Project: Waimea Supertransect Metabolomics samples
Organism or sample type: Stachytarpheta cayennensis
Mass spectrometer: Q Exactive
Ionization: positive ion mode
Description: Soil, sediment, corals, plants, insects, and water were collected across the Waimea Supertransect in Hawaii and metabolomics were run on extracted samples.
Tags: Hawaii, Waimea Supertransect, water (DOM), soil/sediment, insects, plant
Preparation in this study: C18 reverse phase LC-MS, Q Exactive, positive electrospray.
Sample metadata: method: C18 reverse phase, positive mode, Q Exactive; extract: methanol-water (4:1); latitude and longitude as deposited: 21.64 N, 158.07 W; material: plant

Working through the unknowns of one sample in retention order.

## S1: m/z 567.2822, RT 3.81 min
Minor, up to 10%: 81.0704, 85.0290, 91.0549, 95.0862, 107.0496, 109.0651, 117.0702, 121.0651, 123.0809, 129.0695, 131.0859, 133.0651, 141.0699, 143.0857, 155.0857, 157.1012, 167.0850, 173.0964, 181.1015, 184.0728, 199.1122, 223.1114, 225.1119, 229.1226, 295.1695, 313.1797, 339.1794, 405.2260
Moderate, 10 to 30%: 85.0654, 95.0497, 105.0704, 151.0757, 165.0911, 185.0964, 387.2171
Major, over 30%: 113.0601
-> Low-mass fragments fit 157.1012 C12H13+, 155.0857 C12H11+, 143.0857 C11H11+, 113.0601 C6H9O2+, 109.0651 C7H9O+, 105.0704 C8H9+, 95.0862 C7H11+, 95.0497 C6H7O+, 91.0549 C7H7+, 85.0654 C5H9O+. No formula scored well. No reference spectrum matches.

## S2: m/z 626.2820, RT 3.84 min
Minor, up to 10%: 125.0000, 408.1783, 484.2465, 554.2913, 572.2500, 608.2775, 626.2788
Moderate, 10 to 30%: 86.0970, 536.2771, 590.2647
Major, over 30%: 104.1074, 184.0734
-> Low-mass fragments fit 104.1074 C5H14NO+, 86.0970 C5H12N+. No formula scored well. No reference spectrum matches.

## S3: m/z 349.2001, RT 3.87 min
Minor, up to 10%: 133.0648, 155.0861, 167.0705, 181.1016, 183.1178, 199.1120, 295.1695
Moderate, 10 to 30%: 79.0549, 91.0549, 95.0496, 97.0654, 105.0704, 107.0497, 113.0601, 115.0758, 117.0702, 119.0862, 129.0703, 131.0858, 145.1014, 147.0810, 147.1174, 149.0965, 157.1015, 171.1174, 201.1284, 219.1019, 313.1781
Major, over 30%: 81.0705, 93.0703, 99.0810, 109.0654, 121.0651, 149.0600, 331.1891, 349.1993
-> Candidate ion formulas, none certain: C20H29O5+ (score 0.90, explains 89%). Under C20H29O5+: main product ions: 295.1695 C20H23O2+, 219.1019 C13H15O3+, 201.1284 C14H17O+, 199.1120 C14H15O+, 183.1178 C14H15+, 181.1016 C14H13+, 171.1174 C13H15+, 167.0705 C9H11O3+, 157.1015 C12H13+, 155.0861 C12H11+, 149.0965 C10H13O+, 149.0600 C9H9O2+, 147.1174 C11H15+, 147.0810 C10H11O+, 145.1014 C11H13+, 133.0648 C9H9O+, 131.0858 C10H11+, 129.0703 C10H9+, 121.0651 C8H9O+, 119.0862 C9H11+, 117.0702 C9H9+, 115.0758 C6H11O2+, 113.0601 C6H9O2+, 109.0654 C7H9O+, 107.0497 C7H7O+, 105.0704 C8H9+, 99.0810 C6H11O+, 97.0654 C6H9O+, 95.0496 C6H7O+, 93.0703 C7H9+, 91.0549 C7H7+, 81.0705 C6H9+, 79.0549 C6H7+. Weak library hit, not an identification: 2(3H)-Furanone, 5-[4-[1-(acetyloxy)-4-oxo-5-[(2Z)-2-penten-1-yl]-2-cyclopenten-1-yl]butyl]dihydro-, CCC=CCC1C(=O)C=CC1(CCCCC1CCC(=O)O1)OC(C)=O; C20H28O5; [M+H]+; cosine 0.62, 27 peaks. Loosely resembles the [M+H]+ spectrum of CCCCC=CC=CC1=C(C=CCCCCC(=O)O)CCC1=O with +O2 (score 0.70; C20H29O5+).

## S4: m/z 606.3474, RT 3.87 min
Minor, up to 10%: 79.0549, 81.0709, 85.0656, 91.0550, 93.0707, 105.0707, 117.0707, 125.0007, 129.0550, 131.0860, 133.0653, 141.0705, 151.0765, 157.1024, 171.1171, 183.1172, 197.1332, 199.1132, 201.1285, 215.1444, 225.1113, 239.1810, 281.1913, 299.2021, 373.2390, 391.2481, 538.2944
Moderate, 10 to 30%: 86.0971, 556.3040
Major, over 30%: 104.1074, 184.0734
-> Low-mass fragments fit 117.0707 C9H9+, 105.0707 C8H9+, 104.1074 C5H14NO+, 86.0971 C5H12N+. No formula scored well. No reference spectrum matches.

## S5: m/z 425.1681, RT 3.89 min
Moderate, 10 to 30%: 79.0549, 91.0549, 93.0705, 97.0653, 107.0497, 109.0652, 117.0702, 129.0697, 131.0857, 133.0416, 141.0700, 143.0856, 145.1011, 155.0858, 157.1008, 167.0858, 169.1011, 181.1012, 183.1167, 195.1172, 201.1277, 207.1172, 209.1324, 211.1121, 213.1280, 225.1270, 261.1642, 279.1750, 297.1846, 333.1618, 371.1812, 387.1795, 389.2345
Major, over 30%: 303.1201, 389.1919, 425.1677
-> Losses from the precursor: HCl to 389.1919. Low-mass fragments fit 169.1011 C13H13+, 155.0858 C12H11+, 145.1011 C11H13+, 143.0856 C11H11+, 141.0700 C11H9+, 131.0857 C10H11+, 117.0702 C9H9+, 109.0652 C7H9O+, 107.0497 C7H7O+, 97.0653 C6H9O+, 93.0705 C7H9+, 91.0549 C7H7+, 79.0549 C6H7+. No formula scored well. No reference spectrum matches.

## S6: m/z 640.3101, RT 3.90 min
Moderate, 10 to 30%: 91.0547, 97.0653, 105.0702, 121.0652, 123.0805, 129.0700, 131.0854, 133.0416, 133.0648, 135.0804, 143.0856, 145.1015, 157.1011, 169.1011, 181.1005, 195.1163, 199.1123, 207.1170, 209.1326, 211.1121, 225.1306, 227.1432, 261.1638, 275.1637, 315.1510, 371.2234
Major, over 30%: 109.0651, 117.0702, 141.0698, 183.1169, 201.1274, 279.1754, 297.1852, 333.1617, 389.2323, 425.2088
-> Low-mass fragments fit 169.1011 C13H13+, 157.1011 C12H13+, 145.1015 C11H13+, 143.0856 C11H11+, 141.0698 C11H9+, 131.0854 C10H11+, 129.0700 C10H9+, 123.0805 C8H11O+, 121.0652 C8H9O+, 117.0702 C9H9+, 109.0651 C7H9O+, 105.0702 C8H9+, 97.0653 C6H9O+, 91.0547 C7H7+. No formula scored well. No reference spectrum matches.

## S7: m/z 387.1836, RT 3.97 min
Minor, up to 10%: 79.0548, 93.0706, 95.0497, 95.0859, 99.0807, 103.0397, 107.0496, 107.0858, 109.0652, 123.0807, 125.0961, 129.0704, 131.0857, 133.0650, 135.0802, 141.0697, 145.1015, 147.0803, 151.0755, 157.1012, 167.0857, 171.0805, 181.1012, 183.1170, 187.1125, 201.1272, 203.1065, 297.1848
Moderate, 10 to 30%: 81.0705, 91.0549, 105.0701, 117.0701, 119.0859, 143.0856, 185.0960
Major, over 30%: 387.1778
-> Low-mass fragments fit 157.1012 C12H13+, 145.1015 C11H13+, 143.0856 C11H11+, 131.0857 C10H11+, 129.0704 C10H9+, 123.0807 C8H11O+, 119.0859 C9H11+, 117.0701 C9H9+, 109.0652 C7H9O+, 107.0858 C8H11+, 107.0496 C7H7O+, 105.0701 C8H9+, 103.0397 C4H7O3+, 99.0807 C6H11O+, 95.0859 C7H11+, 95.0497 C6H7O+, 93.0706 C7H9+, 91.0549 C7H7+, 81.0705 C6H9+, 79.0548 C6H7+. Candidate ion formulas, none certain: C19H31O6S+ (score 0.27, explains 95%). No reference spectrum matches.

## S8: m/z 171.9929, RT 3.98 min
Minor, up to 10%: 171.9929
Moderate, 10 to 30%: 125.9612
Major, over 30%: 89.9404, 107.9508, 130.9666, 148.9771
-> Likely inorganic or metal-containing ion.

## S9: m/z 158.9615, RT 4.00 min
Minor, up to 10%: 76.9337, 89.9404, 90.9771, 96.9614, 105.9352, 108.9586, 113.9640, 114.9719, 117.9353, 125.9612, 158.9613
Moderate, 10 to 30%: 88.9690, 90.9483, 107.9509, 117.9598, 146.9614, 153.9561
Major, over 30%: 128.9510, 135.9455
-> Likely inorganic or metal-containing ion.

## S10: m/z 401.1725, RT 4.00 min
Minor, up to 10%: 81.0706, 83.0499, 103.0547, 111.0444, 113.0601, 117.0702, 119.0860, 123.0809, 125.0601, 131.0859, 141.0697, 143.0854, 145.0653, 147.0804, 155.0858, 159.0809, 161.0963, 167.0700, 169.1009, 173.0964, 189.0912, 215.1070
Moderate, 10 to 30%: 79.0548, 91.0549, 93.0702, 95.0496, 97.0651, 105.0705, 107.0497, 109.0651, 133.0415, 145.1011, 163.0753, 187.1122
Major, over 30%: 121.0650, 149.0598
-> Best ion formula, uncertain: C20H30ClO6+. This ion alone may not settle the call.
Peak assignments: 215.1070: C14H15O2+ (C6H15ClO4 lost); 189.0912: C12H13O2+; 187.1122: C13H15O+; 173.0964: C12H13O+; 169.1009: C13H13+; 167.0700: C9H11O3+; 163.0753: C10H11O2+; 161.0963: C11H13O+; 159.0809: C11H11O+; 155.0858: C12H11+; 149.0598: C9H9O2+; 147.0804: C10H11O+; 145.1011: C11H13+; 145.0653: C10H9O+; 143.0854: C11H11+; 141.0697: C11H9+; 133.0415: C6H10ClO+; 131.0859: C10H11+; 125.0601: C7H9O2+; 123.0809: C8H11O+; 121.0650: C8H9O+; 119.0860: C9H11+; 117.0702: C9H9+; 113.0601: C6H9O2+; 111.0444: C6H7O2+; 109.0651: C7H9O+; 107.0497: C7H7O+; 105.0705: C8H9+; 103.0547: C8H7+; 97.0651: C6H9O+; 95.0496: C6H7O+; 93.0702: C7H9+; 91.0549: C7H7+; 83.0499: C5H7O+; 81.0706: C6H9+; 79.0548: C6H7+

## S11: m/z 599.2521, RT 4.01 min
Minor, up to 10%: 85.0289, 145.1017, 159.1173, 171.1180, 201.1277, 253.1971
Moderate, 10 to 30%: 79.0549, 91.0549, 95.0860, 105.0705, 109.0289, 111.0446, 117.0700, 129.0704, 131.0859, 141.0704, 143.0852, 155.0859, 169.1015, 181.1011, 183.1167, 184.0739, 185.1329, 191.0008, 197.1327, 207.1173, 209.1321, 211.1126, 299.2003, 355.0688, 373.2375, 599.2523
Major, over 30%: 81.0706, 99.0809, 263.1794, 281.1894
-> Low-mass fragments fit 171.1180 C13H15+, 169.1015 C13H13+, 159.1173 C12H15+, 155.0859 C12H11+, 145.1017 C11H13+, 141.0704 C11H9+, 131.0859 C10H11+, 129.0704 C10H9+, 117.0700 C9H9+, 111.0446 C6H7O2+, 109.0289 C6H5O2+, 105.0705 C8H9+, 99.0809 C6H11O+, 95.0860 C7H11+, 91.0549 C7H7+, 85.0289 C4H5O2+, 81.0706 C6H9+, 79.0549 C6H7+. No formula scored well. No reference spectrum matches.

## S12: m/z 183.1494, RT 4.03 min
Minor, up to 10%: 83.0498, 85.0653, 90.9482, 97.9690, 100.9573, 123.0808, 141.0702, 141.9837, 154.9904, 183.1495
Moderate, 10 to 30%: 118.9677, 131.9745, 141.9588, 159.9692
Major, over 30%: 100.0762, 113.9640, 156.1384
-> Ion formula C10H19N2O+; adduct and structure open. A better scan would help confirm this. Some main peaks are unassigned, so the spectrum may be mixed.

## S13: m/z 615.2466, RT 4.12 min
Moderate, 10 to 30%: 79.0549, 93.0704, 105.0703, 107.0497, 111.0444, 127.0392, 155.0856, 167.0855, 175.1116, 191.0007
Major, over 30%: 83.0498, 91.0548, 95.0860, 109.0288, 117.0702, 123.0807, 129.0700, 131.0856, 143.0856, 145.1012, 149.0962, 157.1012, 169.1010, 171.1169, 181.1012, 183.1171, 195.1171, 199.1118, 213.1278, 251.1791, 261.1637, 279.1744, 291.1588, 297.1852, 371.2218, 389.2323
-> Best ion formula, uncertain: C29H43O12S+.
Peak assignments: 371.2218: C23H31O4+; 297.1852: C20H25O2+; 279.1744: C20H23O+; 261.1637: C20H21+; 213.1278: C15H17O+; 199.1118: C14H15O+; 195.1171: C15H15+; 191.0007: C6H7O5S+; 183.1171: C14H15+; 181.1012: C14H13+; 175.1116: C12H15O+; 171.1169: C13H15+; 169.1010: C13H13+; 167.0855: C13H11+; 157.1012: C12H13+; 155.0856: C12H11+; 149.0962: C10H13O+; 145.1012: C11H13+; 143.0856: C11H11+; 131.0856: C10H11+; 129.0700: C10H9+; 127.0392: C6H7O3+; 123.0807: C8H11O+; 117.0702: C9H9+; 111.0444: C6H7O2+; 109.0288: C6H5O2+; 107.0497: C7H7O+; 105.0703: C8H9+; 95.0860: C7H11+; 93.0704: C7H9+; 91.0548: C7H7+; 83.0498: C5H7O+; 79.0549: C6H7+

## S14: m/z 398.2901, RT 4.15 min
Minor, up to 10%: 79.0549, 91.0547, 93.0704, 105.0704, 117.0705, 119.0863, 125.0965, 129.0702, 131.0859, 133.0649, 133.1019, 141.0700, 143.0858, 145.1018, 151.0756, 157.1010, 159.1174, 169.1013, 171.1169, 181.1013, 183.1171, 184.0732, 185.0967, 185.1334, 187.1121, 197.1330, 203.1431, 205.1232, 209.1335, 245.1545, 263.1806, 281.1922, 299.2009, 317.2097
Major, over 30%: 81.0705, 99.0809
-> Ion C22H40NO5+, likely [M+NH4]+ of C22H36O5; structure open.
Peak assignments: 299.2009: C20H27O2+ (C2H13NO3 lost); 205.1232: C13H17O2+ (C9H23NO3 lost); 197.1330: C15H17+; 185.1334: C14H17+; 169.1013: C13H13+; 159.1174: C12H15+; 157.1010: C12H13+; 151.0756: C9H11O2+; 145.1018: C11H13+; 143.0858: C11H11+; 131.0859: C10H11+; 125.0965: C8H13O+; 117.0705: C9H9+; 105.0704: C8H9+; 99.0809: C6H11O+; 91.0547: C7H7+; 81.0705: C6H9+; 79.0549: C6H7+

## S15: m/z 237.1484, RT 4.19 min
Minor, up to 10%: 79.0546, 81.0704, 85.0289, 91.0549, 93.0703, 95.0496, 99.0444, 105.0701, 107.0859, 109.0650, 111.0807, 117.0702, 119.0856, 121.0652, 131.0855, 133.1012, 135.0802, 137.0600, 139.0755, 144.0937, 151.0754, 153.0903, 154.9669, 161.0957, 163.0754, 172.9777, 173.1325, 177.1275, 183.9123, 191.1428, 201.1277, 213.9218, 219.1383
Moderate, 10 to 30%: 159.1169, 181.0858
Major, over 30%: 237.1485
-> Ion C14H21O3+, likely [M+H]+ of C14H20O3; structure open.
Peak assignments: 237.1485: precursor; 219.1383: C14H19O2+ (H2O lost); 201.1277: C14H17O+ (2 H2O lost); 191.1428: C13H19O+ (CH2O2 lost); 181.0858: C10H13O3+ (C4H8 lost); 177.1275: C12H17O+ (C2H4O2 lost); 173.1325: C13H17+ (CH2O2 + H2O lost); 163.0754: C10H11O2+ (C4H10O lost); 161.0957: C11H13O+ (C3H8O2 lost); 159.1169: C12H15+ (C2H6O3 lost); 151.0754: C9H11O2+ (C5H10O lost); 139.0755: C8H11O2+ (C6H10O lost); 137.0600: C8H9O2+ (C6H12O lost); 135.0802: C9H11O+ (C5H10O2 lost); 133.1012: C10H13+ (C4H8O3 lost); 131.0855: C10H11+ (C4H10O3 lost); 121.0652: C8H9O+ (C6H12O2 lost); 119.0856: C9H11+ (C5H10O3 lost); 117.0702: C9H9+ (C5H12O3 lost); 111.0807: C7H11O+ (C7H10O2 lost); 109.0650: C7H9O+ (C7H12O2 lost); 107.0859: C8H11+ (C6H10O3 lost); 105.0701: C8H9+ (C6H12O3 lost); 99.0444: C5H7O2+ (C9H14O lost); 95.0496: C6H7O+ (C8H14O2 lost); 93.0703: C7H9+ (C7H12O3 lost); 91.0549: C7H7+ (C7H14O3 lost); 85.0289: C4H5O2+ (C10H16O lost); 81.0704: C6H9+ (C8H12O3 lost); 79.0546: C6H7+ (C8H14O3 lost)

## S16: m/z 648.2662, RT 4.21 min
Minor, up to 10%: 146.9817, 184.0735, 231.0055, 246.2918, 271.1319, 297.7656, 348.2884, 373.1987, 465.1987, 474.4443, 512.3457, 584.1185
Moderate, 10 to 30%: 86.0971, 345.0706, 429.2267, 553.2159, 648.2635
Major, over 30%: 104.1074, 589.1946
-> Losses from the precursor: C3H9N to 589.1946. Low-mass fragments fit 104.1074 C5H14NO+, 86.0971 C5H12N+. Candidate ion formulas, none certain: C33H46NO8S2+ (score 0.18, explains 83%). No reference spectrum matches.
